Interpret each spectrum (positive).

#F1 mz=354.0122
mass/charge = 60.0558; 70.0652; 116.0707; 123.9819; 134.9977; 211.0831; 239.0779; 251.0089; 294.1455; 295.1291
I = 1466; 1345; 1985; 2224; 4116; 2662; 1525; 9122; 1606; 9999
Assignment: By mass alone: 116.0707 C5H10NO2+, 70.0652 C4H8N+. Retention 67 s.

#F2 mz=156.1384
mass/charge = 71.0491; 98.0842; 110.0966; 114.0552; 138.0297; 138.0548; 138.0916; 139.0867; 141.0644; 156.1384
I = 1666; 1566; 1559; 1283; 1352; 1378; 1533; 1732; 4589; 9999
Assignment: Ion formula probably C9H18NO+. May be an in-source fragment. Retention 67 s.

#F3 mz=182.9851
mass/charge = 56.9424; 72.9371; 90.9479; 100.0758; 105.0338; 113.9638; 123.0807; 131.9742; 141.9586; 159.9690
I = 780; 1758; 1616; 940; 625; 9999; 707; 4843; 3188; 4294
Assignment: Reads as inorganic or metal-containing ion. Confidence 0.80. Retention 66 s.

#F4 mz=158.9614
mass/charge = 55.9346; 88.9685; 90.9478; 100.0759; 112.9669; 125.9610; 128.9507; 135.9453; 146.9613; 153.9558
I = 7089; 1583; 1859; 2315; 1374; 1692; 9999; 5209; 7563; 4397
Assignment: Reads as inorganic or metal-containing ion. Confidence 0.80. Retention 66 s.

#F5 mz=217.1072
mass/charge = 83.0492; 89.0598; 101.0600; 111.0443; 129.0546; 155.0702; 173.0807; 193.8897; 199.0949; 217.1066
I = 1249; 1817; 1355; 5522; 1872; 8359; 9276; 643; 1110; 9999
assignment = C5H7O+; C4H9O2+; C5H9O2+; C6H7O2+; C6H9O3+ loss of C4H8O2; C8H11O3+ loss of C2H6O2; C8H13O4+ loss of C2H4O; -; -; C10H17O5+ precursor
Assignment: Tentatively Lactone G (AA-DEG), O=C1CCCCC(=O)OCCOCCO1 or a related isomer (C10H16O5, [M+H]+). Confidence 0.62. Retention 65 s.
Chance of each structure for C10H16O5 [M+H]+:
  Lactone G (AA-DEG), O=C1CCCCC(=O)OCCOCCO1 31%
  not listed 69%

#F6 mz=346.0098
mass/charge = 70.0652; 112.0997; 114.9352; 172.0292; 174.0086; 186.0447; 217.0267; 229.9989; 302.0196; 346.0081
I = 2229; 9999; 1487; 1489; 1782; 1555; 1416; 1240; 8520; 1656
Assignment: Likely iron adduct ion: FeC10H14N2O8+. Confidence 0.72. Retention 66 s.

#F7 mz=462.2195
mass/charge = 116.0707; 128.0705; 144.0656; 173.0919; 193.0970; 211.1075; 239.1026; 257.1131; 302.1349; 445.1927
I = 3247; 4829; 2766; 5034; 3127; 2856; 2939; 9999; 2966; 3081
assignment = C5H10NO2+; C6H10NO2+; C6H10NO3+; C7H13N2O3+; C10H13N2O2+; C10H15N2O3+; C11H15N2O4+; C11H17N2O5+; C12H20N3O6+; C18H29N4O9+ loss of NH3
Assignment: Ion formula probably C18H32N5O9+. Confidence 0.56. Retention 69 s.
Chance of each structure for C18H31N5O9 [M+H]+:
  CC(O)C(=O)NC(C)C(=O)NC(CCC(=O)NC(CCCC(N)C(=O)O)C(=O)O)C(N)=O (in silico) 11%
  not listed 89%

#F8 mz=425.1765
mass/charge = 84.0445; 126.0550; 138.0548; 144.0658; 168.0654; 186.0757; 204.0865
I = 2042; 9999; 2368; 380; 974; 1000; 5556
assignment = C4H6NO+; C6H8NO2+; C7H8NO2+; -; C8H10NO3+; C8H12NO4+; C8H14NO5+
Assignment: Tentatively NAGOS-2, CC(=O)NC1C(O)OC(CO)C(OC2OC(CO)C(O)C(O)C2NC(C)=O)C1O or a related isomer (C16H28N2O11, [M+H]+). Likely class: Organooxygen compounds. Confidence 0.53. Retention 64 s.
Chance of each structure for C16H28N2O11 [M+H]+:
  NAGOS-2, CC(=O)NC1C(O)OC(CO)C(OC2OC(CO)C(O)C(O)C2NC(C)=O)C1O 35%
  GlcpNAc-(1->3)-GalpNAc, CC(=O)NC1C(OC2C(O)C(CO)OC(O)C2NC(C)=O)OC(CO)C(O)C1O 20%
  CC(=O)NC1C(O)OC(COC2OC(CO)C(O)C(O)C2NC(C)=O)C(O)C1O 5%
  alpha-GalpNAc-(1->3)-GalfNAc, CC(=O)NC1C(OC2C(NC(C)=O)C(O)OC2C(O)CO)OC(CO)C(O)C1O 4%
  not listed 36%

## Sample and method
Source given for the study: Cyanobacteria
Instrument: Q Exactive
Preparation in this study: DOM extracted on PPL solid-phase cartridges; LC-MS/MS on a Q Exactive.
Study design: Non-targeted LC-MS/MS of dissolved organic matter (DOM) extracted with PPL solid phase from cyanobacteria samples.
Material: dissolved organic matter PPL extract
Extract: PPL solid phase extraction
Data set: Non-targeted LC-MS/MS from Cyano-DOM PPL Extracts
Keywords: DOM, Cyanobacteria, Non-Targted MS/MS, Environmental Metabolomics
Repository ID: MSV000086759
